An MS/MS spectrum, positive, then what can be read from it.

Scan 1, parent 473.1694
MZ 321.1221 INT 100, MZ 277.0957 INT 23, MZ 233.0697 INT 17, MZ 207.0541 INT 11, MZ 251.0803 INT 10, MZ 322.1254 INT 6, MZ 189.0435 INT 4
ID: Formula candidates: C19H29N4O8S+ (score 0.10, explains 91%). It comes off at 1.4 min.

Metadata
Organism: Homo sapiens
Acquired on: Q Exactive
Study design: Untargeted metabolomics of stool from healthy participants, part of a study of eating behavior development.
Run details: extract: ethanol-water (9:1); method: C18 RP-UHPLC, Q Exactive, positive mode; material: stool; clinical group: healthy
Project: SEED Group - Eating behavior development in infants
